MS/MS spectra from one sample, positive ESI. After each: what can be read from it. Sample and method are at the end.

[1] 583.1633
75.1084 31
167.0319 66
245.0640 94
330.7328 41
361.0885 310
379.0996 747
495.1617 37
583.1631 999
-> [M+Na]+ of C24H32O15; a weak lead is COc1cc(C=CC(=O)OC2C(O)C(CO)OC2(CO)OC2OC(COC(C)=O)C(O)C(O)C2O)ccc1O or something close to it. Confidence 0.52. RT 239 s.
Possible structures for C24H32O15 [M+Na]+ (probability): COc1cc(C=CC(=O)OC2C(O)C(CO)OC2(CO)OC2OC(COC(C)=O)C(O)C(O)C2O)ccc1O 18%; COc1cc(C=CC(=O)OCC2OC(CO)(OC3OC(COC(C)=O)C(O)C(O)C3O)C(O)C2O)ccc1O 9%; COc1cc(C=CC(=O)OC2C(O)C(CO)OC2(CO)OC2OC(CO)C(O)C(O)C2OC(C)=O)ccc1O (in silico) 6%; not listed 67%
Fragment ions: 583.1631: precursor; 379.0996: C16H20NaO9+; 361.0885: C16H18NaO8+; 245.0640: C8H14NaO7+; 167.0319: C6H8NaO4+

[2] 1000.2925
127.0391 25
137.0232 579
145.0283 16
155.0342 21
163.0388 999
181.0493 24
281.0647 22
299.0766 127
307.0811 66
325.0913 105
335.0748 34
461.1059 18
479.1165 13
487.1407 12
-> Tentative composition C43H54NO26+. Confidence 0.65. RT 232 s.
Fragment ions: 325.0913: C15H17O8+; 307.0811: C15H15O7+; 299.0766: C13H15O8+; 163.0388: C9H7O3+; 137.0232: C7H5O3+

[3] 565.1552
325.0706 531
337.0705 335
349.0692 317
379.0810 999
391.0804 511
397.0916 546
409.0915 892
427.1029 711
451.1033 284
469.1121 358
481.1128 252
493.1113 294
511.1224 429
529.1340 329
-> Composition C26H29O14+; not identified further. Confidence 1.00. RT 240 s.
Fragment ions: 529.1340: C26H25O12+ (loss of 2 H2O); 511.1224: C26H23O11+ (loss of 3 H2O); 493.1113: C26H21O10+ (loss of H8O4); 481.1128: C25H21O10+ (loss of CH8O4); 469.1121: C24H21O10+ (loss of C2H8O4); 451.1033: C24H19O9+ (loss of C2H10O5); 427.1029: C22H19O9+ (loss of C4H10O5); 397.0916: C21H17O8+ (loss of C5H12O6); 337.0705: C19H13O6+; 325.0706: C18H13O6+

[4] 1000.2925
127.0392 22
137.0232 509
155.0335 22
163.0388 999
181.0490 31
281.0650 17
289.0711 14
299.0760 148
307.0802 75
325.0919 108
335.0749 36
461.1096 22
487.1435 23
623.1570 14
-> Tentative composition C43H54NO26+. Confidence 0.65. RT 234 s.
Fragment ions: 325.0919: C15H17O8+; 307.0802: C15H15O7+; 299.0760: C13H15O8+; 163.0388: C9H7O3+; 137.0232: C7H5O3+

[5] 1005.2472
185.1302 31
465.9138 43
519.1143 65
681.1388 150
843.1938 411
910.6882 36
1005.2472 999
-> Tentative composition C43H50NaO26+. This ion alone may not settle the call. Confidence 0.58. RT 234 s.
Fragment ions: 1005.2472: precursor; 843.1938: C37H40NaO21+ (loss of C6H10O5); 681.1388: C22H33O24+

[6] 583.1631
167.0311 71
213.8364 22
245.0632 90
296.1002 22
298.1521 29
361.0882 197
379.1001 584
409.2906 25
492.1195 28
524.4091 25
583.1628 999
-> [M+Na]+ of C24H32O15; a weak lead is COc1cc(C=CC(=O)OC2C(O)C(CO)OC2(CO)OC2OC(COC(C)=O)C(O)C(O)C2O)ccc1O or something close to it. Confidence 0.52. RT 245 s.
Possible structures for C24H32O15 [M+Na]+ (probability): COc1cc(C=CC(=O)OC2C(O)C(CO)OC2(CO)OC2OC(COC(C)=O)C(O)C(O)C2O)ccc1O 18%; COc1cc(C=CC(=O)OCC2OC(CO)(OC3OC(COC(C)=O)C(O)C(O)C3O)C(O)C2O)ccc1O 9%; COc1cc(C=CC(=O)OC2C(O)C(CO)OC2(CO)OC2OC(CO)C(O)C(O)C2OC(C)=O)ccc1O (in silico) 6%; not listed 67%
Fragment ions: 583.1628: precursor; 379.1001: C16H20NaO9+; 361.0882: C16H18NaO8+; 245.0632: C8H14NaO7+; 167.0311: C6H8NaO4+

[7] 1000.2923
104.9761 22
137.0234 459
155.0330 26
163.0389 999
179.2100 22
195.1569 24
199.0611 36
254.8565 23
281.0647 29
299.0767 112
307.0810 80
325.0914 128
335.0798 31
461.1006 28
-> Tentative composition C43H54NO26+. Confidence 0.65. RT 245 s.
Fragment ions: 325.0914: C15H17O8+; 307.0810: C15H15O7+; 299.0767: C13H15O8+; 163.0389: C9H7O3+; 137.0234: C7H5O3+

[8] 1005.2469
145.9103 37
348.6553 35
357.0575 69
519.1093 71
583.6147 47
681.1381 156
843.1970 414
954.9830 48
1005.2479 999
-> Precursor loses C6H10O5 to 843.1970, C12H20O10 to 681.1381. RT 235 s.

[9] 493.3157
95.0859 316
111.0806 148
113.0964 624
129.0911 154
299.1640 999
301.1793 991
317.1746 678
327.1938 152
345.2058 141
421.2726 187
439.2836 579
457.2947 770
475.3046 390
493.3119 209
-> Composition C28H45O7+; not identified further. Confidence 0.99. RT 252 s.
Fragment ions: 493.3119: precursor; 475.3046: C28H43O6+ (loss of H2O); 457.2947: C28H41O5+ (loss of 2 H2O); 439.2836: C28H39O4+ (loss of 3 H2O); 421.2726: C28H37O3+ (loss of H8O4); 345.2058: C21H29O4+ (loss of C7H16O3); 317.1746: C19H25O4+ (loss of C9H20O3); 301.1793: C19H25O3+ (loss of C9H20O4); 129.0911: C7H13O2+; 113.0964: C7H13O+; 111.0806: C7H11O+; 95.0859: C7H11+

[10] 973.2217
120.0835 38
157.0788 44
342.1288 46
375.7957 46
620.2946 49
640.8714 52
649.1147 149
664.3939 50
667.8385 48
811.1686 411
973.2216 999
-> C42H46NaO25+; most likely C42H46O25 as [M+Na]+. No structure assigned. Confidence 0.74. RT 257 s.
Possible structures for C42H46O25 [M+Na]+ (probability): Quercetin 3-(2-caffeoylsophoroside) 7-glucoside, O=C(C=Cc1ccc(O)c(O)c1)OC1C(OC2C(Oc3c(-c4ccc(O)c(O)c4)oc4cc(OC5OC(CO)C(O)C(O)C5O)cc(O)c4c3=O)OC(CO)C(O)C2O)OC(CO)C(O)C1O 25%; not listed 75%
Fragment ions: 973.2216: precursor; 811.1686: C36H36NaO20+ (loss of C6H10O5); 649.1147: C30H26NaO15+

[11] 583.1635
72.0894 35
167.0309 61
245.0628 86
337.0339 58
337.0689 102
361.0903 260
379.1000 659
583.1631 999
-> [M+Na]+ of C24H32O15; a weak lead is COc1cc(C=CC(=O)OC2C(O)C(CO)OC2(CO)OC2OC(COC(C)=O)C(O)C(O)C2O)ccc1O or something close to it. Confidence 0.52. RT 240 s.
Possible structures for C24H32O15 [M+Na]+ (probability): COc1cc(C=CC(=O)OC2C(O)C(CO)OC2(CO)OC2OC(COC(C)=O)C(O)C(O)C2O)ccc1O 18%; COc1cc(C=CC(=O)OCC2OC(CO)(OC3OC(COC(C)=O)C(O)C(O)C3O)C(O)C2O)ccc1O 9%; COc1cc(C=CC(=O)OC2C(O)C(CO)OC2(CO)OC2OC(CO)C(O)C(O)C2OC(C)=O)ccc1O (in silico) 6%; not listed 67%
Fragment ions: 583.1631: precursor; 379.1000: C16H20NaO9+; 245.0628: C8H14NaO7+; 167.0309: C6H8NaO4+

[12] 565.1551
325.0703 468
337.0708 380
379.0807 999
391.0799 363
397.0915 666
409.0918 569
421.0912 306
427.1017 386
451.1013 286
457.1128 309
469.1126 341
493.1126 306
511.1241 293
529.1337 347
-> Composition C26H29O14+; not identified further. Confidence 1.00. RT 247 s.
Fragment ions: 529.1337: C26H25O12+ (loss of 2 H2O); 511.1241: C26H23O11+ (loss of 3 H2O); 493.1126: C26H21O10+ (loss of H8O4); 469.1126: C24H21O10+ (loss of C2H8O4); 457.1128: C23H21O10+ (loss of C3H8O4); 451.1013: C24H19O9+ (loss of C2H10O5); 427.1017: C22H19O9+ (loss of C4H10O5); 421.0912: C23H17O8+ (loss of C3H12O6); 397.0915: C21H17O8+ (loss of C5H12O6); 337.0708: C19H13O6+; 325.0703: C18H13O6+

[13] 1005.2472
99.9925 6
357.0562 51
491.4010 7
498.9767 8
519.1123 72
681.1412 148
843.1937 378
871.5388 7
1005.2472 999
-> Precursor loses C6H10O5 to 843.1937, C12H20O10 to 681.1412. RT 243 s.

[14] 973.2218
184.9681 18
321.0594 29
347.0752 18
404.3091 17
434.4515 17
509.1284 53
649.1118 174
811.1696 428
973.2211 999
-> [M+Na]+ of C42H46O25; a weak lead is O=C(C=Cc1ccc(O)c(O)c1)OC1C(O)C(CO)OC(OC2C(Oc3c(-c4ccc(O)c(O)c4)oc4cc(OC5OC(CO)C(O)C(O)C5O)cc(O)c4c3=O)OC(CO)C(O)C2O)C1O or something close to it. Confidence 0.51. RT 256 s.
Possible structures for C42H46O25 [M+Na]+ (probability): Quercetin 3-(2-caffeoylsophoroside) 7-glucoside, O=C(C=Cc1ccc(O)c(O)c1)OC1C(OC2C(Oc3c(-c4ccc(O)c(O)c4)oc4cc(OC5OC(CO)C(O)C(O)C5O)cc(O)c4c3=O)OC(CO)C(O)C2O)OC(CO)C(O)C1O 27%; O=C(C=Cc1ccc(O)c(O)c1)OC1C(O)C(CO)OC(OC2C(Oc3c(-c4ccc(O)c(O)c4)oc4cc(OC5OC(CO)C(O)C(O)C5O)cc(O)c4c3=O)OC(CO)C(O)C2O)C1O 6%; O=C(C=Cc1ccc(O)c(O)c1)OCC1OC(OC2C(Oc3c(-c4ccc(O)c(O)c4)oc4cc(OC5OC(CO)C(O)C(O)C5O)cc(O)c4c3=O)OC(CO)C(O)C2O)C(O)C(O)C1O 5%; O=C(C=Cc1ccc(O)c(O)c1)OCC1OC(Oc2c(-c3ccc(O)c(O)c3)oc3cc(OC4OC(CO)C(O)C(O)C4O)cc(O)c3c2=O)C(OC2OC(CO)C(O)C(O)C2O)C(O)C1O (in silico) 4%; not listed 58%
Fragment ions: 973.2211: precursor; 811.1696: C36H36NaO20+ (loss of C6H10O5); 649.1118: C21H29O23+

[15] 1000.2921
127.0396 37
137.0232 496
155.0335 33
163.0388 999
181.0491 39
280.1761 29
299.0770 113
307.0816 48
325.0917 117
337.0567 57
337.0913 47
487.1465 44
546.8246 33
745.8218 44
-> Tentative composition C43H54NO26+. Confidence 0.65. RT 237 s.
Fragment ions: 337.0913: C16H17O8+; 337.0567: C15H13O9+; 325.0917: C15H17O8+; 307.0816: C15H15O7+; 299.0770: C13H15O8+; 163.0388: C9H7O3+; 137.0232: C7H5O3+

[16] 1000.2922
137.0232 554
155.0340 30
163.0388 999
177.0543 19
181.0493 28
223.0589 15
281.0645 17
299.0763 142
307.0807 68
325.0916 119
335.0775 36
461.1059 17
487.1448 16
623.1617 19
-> Tentative composition C43H54NO26+. Confidence 0.65. RT 235 s.
Fragment ions: 325.0916: C15H17O8+; 307.0807: C15H15O7+; 299.0763: C13H15O8+; 163.0388: C9H7O3+; 137.0232: C7H5O3+

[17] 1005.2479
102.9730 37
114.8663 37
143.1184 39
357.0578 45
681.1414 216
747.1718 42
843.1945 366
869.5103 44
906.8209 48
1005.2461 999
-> Precursor loses C6H10O5 to 843.1945, C12H20O10 to 681.1414. Low-mass fragments fit 143.1184 C7H15N2O+. RT 231 s.

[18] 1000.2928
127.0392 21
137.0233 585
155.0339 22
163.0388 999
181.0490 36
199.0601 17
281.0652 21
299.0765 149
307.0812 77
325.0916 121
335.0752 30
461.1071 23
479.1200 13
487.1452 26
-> Tentative composition C43H54NO26+. Confidence 0.65. RT 231 s.
Fragment ions: 325.0916: C15H17O8+; 307.0812: C15H15O7+; 299.0765: C13H15O8+; 163.0388: C9H7O3+; 137.0233: C7H5O3+

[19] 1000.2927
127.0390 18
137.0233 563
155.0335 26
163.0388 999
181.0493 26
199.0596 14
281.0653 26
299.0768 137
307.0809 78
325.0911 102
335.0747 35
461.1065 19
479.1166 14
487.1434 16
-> Tentative composition C43H54NO26+. Confidence 0.65. RT 243 s.
Fragment ions: 325.0911: C15H17O8+; 307.0809: C15H15O7+; 299.0768: C13H15O8+; 163.0388: C9H7O3+; 137.0233: C7H5O3+

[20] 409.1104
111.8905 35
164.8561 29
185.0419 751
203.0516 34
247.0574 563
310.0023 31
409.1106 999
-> [M+Na]+ of C17H22O10; a weak lead is Sinapoylhexoside, COc1cc(C=CC(=O)OC2OC(CO)C(O)C(O)C2O)cc(OC)c1O or something close to it. Confidence 0.64. RT 236 s.
Possible structures for C17H22O10 [M+Na]+ (probability): Sinapoylhexoside, COc1cc(C=CC(=O)OC2OC(CO)C(O)C(O)C2O)cc(OC)c1O 13%; Sinapic acid O-glucoside, COc1cc(C=CC(=O)O)cc(OC)c1OC1OC(CO)C(O)C(O)C1O 7%; not listed 80%
Fragment ions: 409.1106: precursor; 247.0574: C11H12NaO5+ (loss of C6H10O5); 185.0419: C6H10NaO5+

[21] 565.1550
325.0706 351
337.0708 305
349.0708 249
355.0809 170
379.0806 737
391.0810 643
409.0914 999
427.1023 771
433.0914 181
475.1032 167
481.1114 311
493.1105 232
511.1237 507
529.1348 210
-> Composition C26H29O14+; not identified further. Confidence 1.00. RT 237 s.
Fragment ions: 529.1348: C26H25O12+ (loss of 2 H2O); 511.1237: C26H23O11+ (loss of 3 H2O); 481.1114: C25H21O10+ (loss of CH8O4); 475.1032: C26H19O9+ (loss of H10O5); 433.0914: C24H17O8+ (loss of C2H12O6); 427.1023: C22H19O9+ (loss of C4H10O5); 355.0809: C19H15O7+; 337.0708: C19H13O6+; 325.0706: C18H13O6+

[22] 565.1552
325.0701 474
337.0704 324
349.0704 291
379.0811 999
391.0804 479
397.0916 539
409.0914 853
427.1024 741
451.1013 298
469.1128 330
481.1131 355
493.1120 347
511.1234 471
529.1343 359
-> Composition C26H29O14+; not identified further. Confidence 1.00. RT 241 s.
Fragment ions: 529.1343: C26H25O12+ (loss of 2 H2O); 511.1234: C26H23O11+ (loss of 3 H2O); 493.1120: C26H21O10+ (loss of H8O4); 481.1131: C25H21O10+ (loss of CH8O4); 469.1128: C24H21O10+ (loss of C2H8O4); 451.1013: C24H19O9+ (loss of C2H10O5); 427.1024: C22H19O9+ (loss of C4H10O5); 397.0916: C21H17O8+ (loss of C5H12O6); 337.0704: C19H13O6+; 325.0701: C18H13O6+

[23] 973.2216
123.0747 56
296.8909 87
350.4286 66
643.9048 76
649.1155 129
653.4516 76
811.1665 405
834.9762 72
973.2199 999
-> C42H46NaO25+; most likely C42H46O25 as [M+Na]+. No structure assigned. Confidence 0.74. RT 247 s.
Possible structures for C42H46O25 [M+Na]+ (probability): Quercetin 3-(2-caffeoylsophoroside) 7-glucoside, O=C(C=Cc1ccc(O)c(O)c1)OC1C(OC2C(Oc3c(-c4ccc(O)c(O)c4)oc4cc(OC5OC(CO)C(O)C(O)C5O)cc(O)c4c3=O)OC(CO)C(O)C2O)OC(CO)C(O)C1O 27%; O=C(C=Cc1ccc(O)c(O)c1)OC1C(O)C(CO)OC(OC2C(Oc3c(-c4ccc(O)c(O)c4)oc4cc(OC5OC(CO)C(O)C(O)C5O)cc(O)c4c3=O)OC(CO)C(O)C2O)C1O 4%; not listed 69%
Fragment ions: 973.2199: precursor; 811.1665: C36H36NaO20+ (loss of C6H10O5); 649.1155: C30H26NaO15+

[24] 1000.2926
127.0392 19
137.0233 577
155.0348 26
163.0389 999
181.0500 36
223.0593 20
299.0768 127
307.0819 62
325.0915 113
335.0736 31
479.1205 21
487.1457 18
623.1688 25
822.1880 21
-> Tentative composition C43H54NO26+. Confidence 0.65. RT 230 s.
Fragment ions: 325.0915: C15H17O8+; 307.0819: C15H15O7+; 299.0768: C13H15O8+; 163.0389: C9H7O3+; 137.0233: C7H5O3+

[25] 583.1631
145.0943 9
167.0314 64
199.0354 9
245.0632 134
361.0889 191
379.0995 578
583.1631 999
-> [M+Na]+ of C24H32O15; a weak lead is COc1cc(C=CC(=O)OC2C(O)C(CO)OC2(CO)OC2OC(COC(C)=O)C(O)C(O)C2O)ccc1O or something close to it. Confidence 0.52. RT 244 s.
Possible structures for C24H32O15 [M+Na]+ (probability): COc1cc(C=CC(=O)OC2C(O)C(CO)OC2(CO)OC2OC(COC(C)=O)C(O)C(O)C2O)ccc1O 18%; COc1cc(C=CC(=O)OCC2OC(CO)(OC3OC(COC(C)=O)C(O)C(O)C3O)C(O)C2O)ccc1O 9%; COc1cc(C=CC(=O)OC2C(O)C(CO)OC2(CO)OC2OC(CO)C(O)C(O)C2OC(C)=O)ccc1O (in silico) 6%; not listed 67%
Fragment ions: 583.1631: precursor; 379.0995: C16H20NaO9+; 361.0889: C16H18NaO8+; 245.0632: C8H14NaO7+; 167.0314: C6H8NaO4+

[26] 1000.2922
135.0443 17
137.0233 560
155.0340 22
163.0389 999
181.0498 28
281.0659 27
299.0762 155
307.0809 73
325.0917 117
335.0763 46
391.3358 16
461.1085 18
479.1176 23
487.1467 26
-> Tentative composition C43H54NO26+. Confidence 0.65. RT 236 s.
Fragment ions: 335.0763: C16H15O8+; 325.0917: C15H17O8+; 307.0809: C15H15O7+; 299.0762: C13H15O8+; 163.0389: C9H7O3+; 137.0233: C7H5O3+

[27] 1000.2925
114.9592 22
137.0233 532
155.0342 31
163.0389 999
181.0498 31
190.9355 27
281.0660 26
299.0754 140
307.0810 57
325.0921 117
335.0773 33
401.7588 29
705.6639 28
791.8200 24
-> Tentative composition C43H54NO26+. Confidence 0.65. RT 229 s.
Fragment ions: 325.0921: C15H17O8+; 307.0810: C15H15O7+; 299.0754: C13H15O8+; 163.0389: C9H7O3+; 137.0233: C7H5O3+

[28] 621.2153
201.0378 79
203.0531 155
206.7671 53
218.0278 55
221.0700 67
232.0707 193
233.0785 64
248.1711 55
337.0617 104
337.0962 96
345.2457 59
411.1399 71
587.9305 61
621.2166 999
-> Tentative composition C28H38NaO14+. Confidence 0.83. RT 240 s.
Possible structures for C28H38O14 [M+Na]+ (probability): ligraminol B, COc1cc(C2OC(c3cc(OC)c(O)c(OC)c3)C(COC3OC(CO)C(O)C(O)C3O)C2CO)cc(OC)c1O 5%; COc1cc(C(O)C(COC2OC(CO)C(O)C(O)C2O)Oc2c(OC)cc(C=CCO)cc2OC)cc(OC)c1O 5%; COc1cc(C(O)C(COC2OC(CO)C(O)C(O)C2O)Oc2c(OC)cc(CC=CO)cc2OC)cc(OC)c1O 4%; not listed 86%
Fragment ions: 621.2166: precursor; 411.1399: C21H24NaO7+; 233.0785: C11H14NaO4+; 232.0707: C11H13NaO4+•; 203.0531: C6H12NaO6+; 201.0378: C6H10NaO6+

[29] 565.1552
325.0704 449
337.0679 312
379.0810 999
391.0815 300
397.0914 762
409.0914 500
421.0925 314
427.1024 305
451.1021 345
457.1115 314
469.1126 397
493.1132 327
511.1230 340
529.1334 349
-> Composition C26H29O14+; not identified further. Confidence 1.00. RT 245 s.
Fragment ions: 529.1334: C26H25O12+ (loss of 2 H2O); 511.1230: C26H23O11+ (loss of 3 H2O); 493.1132: C26H21O10+ (loss of H8O4); 469.1126: C24H21O10+ (loss of C2H8O4); 457.1115: C23H21O10+ (loss of C3H8O4); 451.1021: C24H19O9+ (loss of C2H10O5); 427.1024: C22H19O9+ (loss of C4H10O5); 421.0925: C23H17O8+ (loss of C3H12O6); 397.0914: C21H17O8+ (loss of C5H12O6); 325.0704: C18H13O6+

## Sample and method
Organism: Siderasis fuscata
Instrument: Orbitrap Fusion
Study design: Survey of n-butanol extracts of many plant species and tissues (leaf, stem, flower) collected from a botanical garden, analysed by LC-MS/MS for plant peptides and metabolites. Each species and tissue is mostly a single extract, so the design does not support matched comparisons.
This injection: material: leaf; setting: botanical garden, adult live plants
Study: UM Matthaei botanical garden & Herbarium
Keywords: Plant peptides
